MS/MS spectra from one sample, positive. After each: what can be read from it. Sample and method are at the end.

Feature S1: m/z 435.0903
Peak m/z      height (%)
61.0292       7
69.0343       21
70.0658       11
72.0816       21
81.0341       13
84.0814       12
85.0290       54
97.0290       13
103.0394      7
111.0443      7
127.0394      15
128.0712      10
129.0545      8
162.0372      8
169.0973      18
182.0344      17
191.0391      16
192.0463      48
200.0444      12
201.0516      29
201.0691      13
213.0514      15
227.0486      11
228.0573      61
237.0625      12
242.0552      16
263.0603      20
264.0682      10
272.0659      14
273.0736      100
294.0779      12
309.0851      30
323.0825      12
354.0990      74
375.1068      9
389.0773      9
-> Fragments with one fitting formula: 169.0973 C8H13N2O2+, 129.0545 C6H9O3+, 128.0712 C6H10NO2+, 127.0394 C6H7O3+, 111.0443 C6H7O2+, 103.0394 C4H7O3+, 97.0290 C5H5O2+, 85.0290 C4H5O2+, 84.0814 C5H10N+, 81.0341 C5H5O+, 70.0658 C4H8N+. No formula scored well. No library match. It comes off at 18 s.

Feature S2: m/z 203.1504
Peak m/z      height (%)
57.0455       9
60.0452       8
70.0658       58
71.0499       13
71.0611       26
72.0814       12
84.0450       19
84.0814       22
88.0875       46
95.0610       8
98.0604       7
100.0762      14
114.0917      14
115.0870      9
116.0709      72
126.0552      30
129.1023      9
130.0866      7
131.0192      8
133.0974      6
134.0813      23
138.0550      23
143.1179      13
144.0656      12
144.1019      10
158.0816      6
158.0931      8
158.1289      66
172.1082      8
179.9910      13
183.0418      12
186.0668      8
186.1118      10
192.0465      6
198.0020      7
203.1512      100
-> [M+H]+ of C8H18N4O2; best candidate, uncertain: Symmetric dimethylarginine, CN=C(NC)NCCCC(N)C(=O)O. It comes off at 20 s.
Assigned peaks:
- 203.1512 C8H19N4O2+ (precursor)
- 172.1082 C7H14N3O2+ loss of CH5N
- 158.1289 C7H16N3O+ loss of CH3NO
- 158.0931 C6H12N3O2+ loss of C2H7N
- 144.1019 C7H14NO2+ loss of CH5N3
- 143.1179 C7H15N2O+ loss of CH4N2O
- 133.0974 C5H13N2O2+ loss of C3H6N2
- 130.0866 C6H12NO2+ loss of C2H7N3
- 129.1023 C6H13N2O+ loss of C2H6N2O
- 116.0709 C5H10NO2+ loss of C3H9N3
- 115.0870 C5H11N2O+ loss of C3H8N2O
- 114.0917 C6H12NO+ loss of C2H7N3O
- 100.0762 C5H10NO+
- 98.0604 C5H8NO+
- 95.0610 C5H7N2+
- 88.0875 C3H10N3+
- 84.0814 C5H10N+
- 84.0450 C4H6NO+
- 72.0814 C4H10N+
- 71.0611 C3H7N2+
- 71.0499 C4H7O+
- 70.0658 C4H8N+
- 60.0452 C2H6NO+
- 57.0455 C2H5N2+
Candidates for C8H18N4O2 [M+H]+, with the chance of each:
- Symmetric dimethylarginine, CN=C(NC)NCCCC(N)C(=O)O: 66%
- not listed: 34%

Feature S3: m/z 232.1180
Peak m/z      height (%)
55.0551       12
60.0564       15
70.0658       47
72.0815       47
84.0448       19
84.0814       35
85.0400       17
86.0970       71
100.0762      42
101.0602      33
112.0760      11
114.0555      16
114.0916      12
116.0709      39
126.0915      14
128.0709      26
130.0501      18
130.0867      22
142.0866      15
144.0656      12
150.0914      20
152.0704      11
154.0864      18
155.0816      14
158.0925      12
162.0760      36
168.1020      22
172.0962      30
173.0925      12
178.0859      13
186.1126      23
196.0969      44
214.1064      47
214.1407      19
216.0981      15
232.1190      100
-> Likely formula C10H17NO5 ([M+H]+, ion C10H18NO5+). It comes off at 21 s.
Assigned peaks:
- 232.1190 C10H18NO5+ (precursor)
- 196.0969 C10H14NO3+ loss of 2 H2O
- 186.1126 C9H16NO3+ loss of CH2O2
- 178.0859 C10H12NO2+ loss of 3 H2O
- 172.0962 C8H14NO3+ loss of C2H4O2
- 168.1020 C9H14NO2+ loss of CH2O2 + H2O
- 162.0760 C6H12NO4+ loss of C4H6O
- 154.0864 C8H12NO2+ loss of C2H6O3
- 152.0704 C8H10NO2+ loss of C2H8O3
- 150.0914 C9H12NO+ loss of CH6O4
- 144.0656 C6H10NO3+ loss of C4H8O2
- 142.0866 C7H12NO2+ loss of C3H6O3
- 130.0867 C6H12NO2+
- 130.0501 C5H8NO3+
- 128.0709 C6H10NO2+
- 126.0915 C7H12NO+
- 116.0709 C5H10NO2+
- 114.0916 C6H12NO+
- 114.0555 C5H8NO2+
- 112.0760 C6H10NO+
- 101.0602 C5H9O2+
- 100.0762 C5H10NO+
- 86.0970 C5H12N+
- 84.0814 C5H10N+
- 84.0448 C4H6NO+
- 72.0815 C4H10N+
- 70.0658 C4H8N+
- 55.0551 C4H7+
Candidates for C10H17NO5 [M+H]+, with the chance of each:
- aminoadipic-acid-C4:0, CCCC(=O)NC(CCCC(=O)O)C(=O)O: 18%
- not listed: 82%

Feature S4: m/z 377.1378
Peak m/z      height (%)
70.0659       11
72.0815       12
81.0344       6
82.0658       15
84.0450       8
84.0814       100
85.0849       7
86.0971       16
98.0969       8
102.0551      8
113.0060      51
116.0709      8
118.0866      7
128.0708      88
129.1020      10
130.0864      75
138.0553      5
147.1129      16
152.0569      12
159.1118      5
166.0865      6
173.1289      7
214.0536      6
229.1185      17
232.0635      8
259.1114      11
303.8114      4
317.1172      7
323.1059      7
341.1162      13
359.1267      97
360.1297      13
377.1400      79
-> Tentative formulas, best first: C15H25N2O7S+ (86% of fragment height). If right, neutral C15H24N2O7S, [M+H]+. Assuming C15H25N2O7S+: peaks explained: 359.1267 C15H23N2O6S+, 341.1162 C15H21N2O5S+, 323.1059 C15H19N2O4S+, 317.1172 C13H21N2O5S+, 259.1114 C11H19N2O3S+, 232.0635 C9H14NO4S+, 229.1185 C10H17N2O4+, 214.0536 C9H12NO3S+, 173.1289 C8H17N2O2+, 166.0865 C9H12NO2+, 147.1129 C6H15N2O2+, 138.0553 C7H8NO2+, 130.0864 C6H12NO2+, 129.1020 C6H13N2O+, 128.0708 C6H10NO2+, 118.0866 C5H12NO2+, 116.0709 C5H10NO2+, 113.0060 C5H5OS+, 102.0551 C4H8NO2+, 98.0969 C6H12N+, 86.0971 C5H12N+, 84.0814 C5H10N+, 84.0450 C4H6NO+, 82.0658 C5H8N+, 81.0344 C5H5O+, 72.0815 C4H10N+, 70.0659 C4H8N+. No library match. It comes off at 24 s.

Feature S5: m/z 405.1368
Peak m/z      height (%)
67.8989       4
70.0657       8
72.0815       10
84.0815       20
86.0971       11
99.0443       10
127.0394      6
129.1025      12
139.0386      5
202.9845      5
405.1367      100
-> Fragments with one fitting formula: 129.1025 C6H13N2O+, 127.0394 C6H7O3+, 99.0443 C5H7O2+, 86.0971 C5H12N+, 84.0815 C5H10N+, 70.0657 C4H8N+. No formula scored well. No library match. It comes off at 27 s.

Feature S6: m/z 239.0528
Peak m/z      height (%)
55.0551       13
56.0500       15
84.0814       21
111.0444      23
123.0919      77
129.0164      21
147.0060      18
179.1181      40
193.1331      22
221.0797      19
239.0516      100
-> Fragments with one fitting formula: 111.0444 C6H7O2+, 56.0500 C3H6N+. No formula scored well. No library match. It comes off at 38 s.

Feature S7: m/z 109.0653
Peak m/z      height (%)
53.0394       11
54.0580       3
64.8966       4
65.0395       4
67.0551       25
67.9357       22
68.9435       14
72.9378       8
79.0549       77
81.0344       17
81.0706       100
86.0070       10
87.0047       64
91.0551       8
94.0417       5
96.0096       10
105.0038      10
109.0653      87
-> Losses from the precursor: CO to 81.0706, C2H4 to 81.0344, CH2O to 79.0549, C2H2O to 67.0551. No formula scored well. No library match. It comes off at 125 s.

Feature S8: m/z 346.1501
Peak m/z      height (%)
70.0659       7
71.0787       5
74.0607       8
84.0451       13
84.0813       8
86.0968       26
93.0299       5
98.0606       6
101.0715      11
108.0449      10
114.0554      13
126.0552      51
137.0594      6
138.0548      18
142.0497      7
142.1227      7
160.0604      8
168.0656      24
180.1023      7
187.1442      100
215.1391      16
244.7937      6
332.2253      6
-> Ion formula probably C15H24NO8+. Another ion of the same compound would help confirm this. It comes off at 153 s.
Assigned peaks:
- 180.1023 C10H14NO2+
- 168.0656 C8H10NO3+
- 160.0604 C6H10NO4+
- 137.0594 C8H9O2+

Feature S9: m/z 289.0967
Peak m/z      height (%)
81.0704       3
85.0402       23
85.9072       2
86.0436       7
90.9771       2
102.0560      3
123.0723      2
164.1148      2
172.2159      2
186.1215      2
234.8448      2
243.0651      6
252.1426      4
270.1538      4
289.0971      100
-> Fragments with one fitting formula: 85.0402 C3H5N2O+, 81.0704 C6H9+. No formula scored well. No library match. It comes off at 153 s.

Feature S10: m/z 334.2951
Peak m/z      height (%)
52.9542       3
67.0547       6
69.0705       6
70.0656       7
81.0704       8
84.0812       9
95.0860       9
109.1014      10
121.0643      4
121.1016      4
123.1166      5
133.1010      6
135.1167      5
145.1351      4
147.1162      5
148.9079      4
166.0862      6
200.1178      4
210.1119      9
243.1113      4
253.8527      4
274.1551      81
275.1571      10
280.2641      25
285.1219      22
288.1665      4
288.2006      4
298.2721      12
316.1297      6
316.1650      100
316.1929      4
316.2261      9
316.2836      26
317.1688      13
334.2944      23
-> Losses from the precursor: 3 H2O to 280.2641. Fragments with one fitting formula: 133.1010 C10H13+, 109.1014 C8H13+, 95.0860 C7H11+, 84.0812 C5H10N+, 81.0704 C6H9+, 70.0656 C4H8N+, 69.0705 C5H9+, 67.0547 C5H7+. No formula scored well. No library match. It comes off at 180 s.

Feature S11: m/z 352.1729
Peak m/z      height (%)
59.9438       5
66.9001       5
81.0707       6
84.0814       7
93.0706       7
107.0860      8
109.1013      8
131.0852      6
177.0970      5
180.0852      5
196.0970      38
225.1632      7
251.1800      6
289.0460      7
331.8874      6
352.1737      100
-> Fragments with one fitting formula: 109.1013 C8H13+, 107.0860 C8H11+, 84.0814 C5H10N+. No formula scored well. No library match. It comes off at 193 s.

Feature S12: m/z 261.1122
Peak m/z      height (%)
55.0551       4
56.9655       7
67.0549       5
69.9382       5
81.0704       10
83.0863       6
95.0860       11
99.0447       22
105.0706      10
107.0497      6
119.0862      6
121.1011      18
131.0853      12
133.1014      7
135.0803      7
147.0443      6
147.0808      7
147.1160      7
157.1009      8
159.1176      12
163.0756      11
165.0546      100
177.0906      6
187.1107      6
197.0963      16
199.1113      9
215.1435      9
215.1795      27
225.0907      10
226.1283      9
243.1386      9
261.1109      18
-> Ion formula probably C15H17O4+. It comes off at 204 s.
Assigned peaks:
- 261.1109 C15H17O4+ (precursor)
- 225.0907 C15H13O2+ loss of 2 H2O
- 199.1113 C14H15O+ loss of CH2O3
- 197.0963 C14H13O+ loss of CH2O2 + H2O
- 177.0906 C11H13O2+ loss of C4H4O2
- 165.0546 C9H9O3+ loss of C6H8O
- 163.0756 C10H11O2+ loss of C5H6O2
- 159.1176 C12H15+
- 157.1009 C12H13+
- 147.0808 C10H11O+
- 147.0443 C9H7O2+
- 135.0803 C9H11O+
- 133.1014 C10H13+
- 131.0853 C10H11+
- 121.1011 C9H13+
- 119.0862 C9H11+
- 107.0497 C7H7O+
- 105.0706 C8H9+
- 99.0447 C5H7O2+
- 95.0860 C7H11+
- 83.0863 C6H11+
- 81.0704 C6H9+
- 67.0549 C5H7+
- 55.0551 C4H7+

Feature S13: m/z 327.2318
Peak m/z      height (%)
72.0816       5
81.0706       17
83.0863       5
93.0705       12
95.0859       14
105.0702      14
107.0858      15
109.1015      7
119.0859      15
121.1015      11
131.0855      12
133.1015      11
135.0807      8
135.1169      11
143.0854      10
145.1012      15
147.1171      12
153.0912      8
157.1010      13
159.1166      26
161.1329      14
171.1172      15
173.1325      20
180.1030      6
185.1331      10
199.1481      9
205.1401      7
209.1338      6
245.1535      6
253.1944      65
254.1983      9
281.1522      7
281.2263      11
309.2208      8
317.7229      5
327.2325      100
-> Ion formula C22H31O2+; adduct and structure open. It comes off at 213 s.
Assigned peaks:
- 327.2325 C22H31O2+ (precursor)
- 281.2263 C21H29+ loss of CH2O2
- 245.1535 C16H21O2+ loss of C6H10
- 209.1338 C16H17+
- 199.1481 C15H19+
- 185.1331 C14H17+
- 173.1325 C13H17+
- 171.1172 C13H15+
- 161.1329 C12H17+
- 159.1166 C12H15+
- 157.1010 C12H13+
- 153.0912 C9H13O2+
- 147.1171 C11H15+
- 145.1012 C11H13+
- 143.0854 C11H11+
- 135.1169 C10H15+
- 135.0807 C9H11O+
- 133.1015 C10H13+
- 131.0855 C10H11+
- 121.1015 C9H13+
- 119.0859 C9H11+
- 109.1015 C8H13+
- 107.0858 C8H11+
- 105.0702 C8H9+
- 95.0859 C7H11+
- 93.0705 C7H9+
- 83.0863 C6H11+
- 81.0706 C6H9+

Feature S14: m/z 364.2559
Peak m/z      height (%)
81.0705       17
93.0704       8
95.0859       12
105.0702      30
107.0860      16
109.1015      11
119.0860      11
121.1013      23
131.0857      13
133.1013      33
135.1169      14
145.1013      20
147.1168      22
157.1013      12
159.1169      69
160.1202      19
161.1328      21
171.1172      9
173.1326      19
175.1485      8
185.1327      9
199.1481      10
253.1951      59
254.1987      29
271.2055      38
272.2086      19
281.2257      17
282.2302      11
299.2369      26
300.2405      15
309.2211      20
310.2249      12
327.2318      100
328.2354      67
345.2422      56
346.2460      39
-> Likely formula C22H34O4 ([M+H]+, ion C22H35O4+). Likely class: Steroids and steroid derivatives. The selected precursor is its M+1 isotope peak. It comes off at 248 s.

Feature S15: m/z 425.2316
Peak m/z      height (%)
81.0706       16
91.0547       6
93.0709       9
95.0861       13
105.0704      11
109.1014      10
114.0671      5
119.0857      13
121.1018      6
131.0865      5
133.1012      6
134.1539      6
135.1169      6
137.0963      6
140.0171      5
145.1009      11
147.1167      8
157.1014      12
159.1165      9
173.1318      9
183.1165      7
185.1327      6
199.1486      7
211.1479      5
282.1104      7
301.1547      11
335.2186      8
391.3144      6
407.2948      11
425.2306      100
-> Ion formula probably C26H33O5+. It comes off at 249 s.
Assigned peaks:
- 425.2306 C26H33O5+ (precursor)
- 211.1479 C16H19+
- 199.1486 C15H19+
- 185.1327 C14H17+
- 183.1165 C14H15+
- 173.1318 C13H17+
- 159.1165 C12H15+
- 157.1014 C12H13+
- 147.1167 C11H15+
- 145.1009 C11H13+
- 137.0963 C9H13O+
- 135.1169 C10H15+
- 133.1012 C10H13+
- 131.0865 C10H11+
- 121.1018 C9H13+
- 119.0857 C9H11+
- 109.1014 C8H13+
- 105.0704 C8H9+
- 95.0861 C7H11+
- 93.0709 C7H9+
- 91.0547 C7H7+
- 81.0706 C6H9+

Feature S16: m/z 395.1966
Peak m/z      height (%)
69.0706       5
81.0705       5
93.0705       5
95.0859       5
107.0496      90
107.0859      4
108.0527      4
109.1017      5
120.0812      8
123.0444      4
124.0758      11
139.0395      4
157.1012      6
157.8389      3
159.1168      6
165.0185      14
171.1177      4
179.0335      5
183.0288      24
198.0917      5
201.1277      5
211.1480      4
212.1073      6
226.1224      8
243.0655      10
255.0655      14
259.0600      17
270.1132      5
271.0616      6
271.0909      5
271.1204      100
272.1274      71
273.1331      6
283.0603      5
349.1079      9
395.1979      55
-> Ion formula probably C23H27N2O4+. A better scan would help confirm this. It comes off at 257 s.
Assigned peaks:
- 395.1979 C23H27N2O4+ (precursor)
- 271.1204 C16H17NO3+•
- 270.1132 C16H16NO3+
- 255.0655 C15H11O4+
- 243.0655 C14H11O4+
- 226.1224 C15H16NO+
- 212.1073 C14H14NO+
- 201.1277 C14H17O+
- 198.0917 C13H12NO+
- 179.0335 C9H7O4+
- 171.1177 C13H15+
- 165.0185 C8H5O4+
- 159.1168 C12H15+
- 157.1012 C12H13+
- 124.0758 C7H10NO+
- 120.0812 C8H10N+
- 109.1017 C8H13+
- 107.0859 C8H11+
- 107.0496 C7H7O+
- 95.0859 C7H11+
- 93.0705 C7H9+
- 81.0705 C6H9+
- 69.0706 C5H9+

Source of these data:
Sample origin: Rattus norvegicus
Instrument: Q Exactive
Study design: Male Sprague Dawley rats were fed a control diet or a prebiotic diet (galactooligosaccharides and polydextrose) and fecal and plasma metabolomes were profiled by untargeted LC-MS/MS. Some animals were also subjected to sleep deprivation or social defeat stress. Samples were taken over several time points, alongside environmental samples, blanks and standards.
Sample metadata: treatment: prebiotic diet (GOS and polydextrose); method: C18 reverse phase, positive mode, Q Exactive; material: feces; strain: Sprague Dawley; time: time point 2; latitude and longitude as deposited: 42.06 N, 87.67 W; extract: methanol-water methanol-water (1:1)
Title: ONR Primary - Stool and Plasma
Accession: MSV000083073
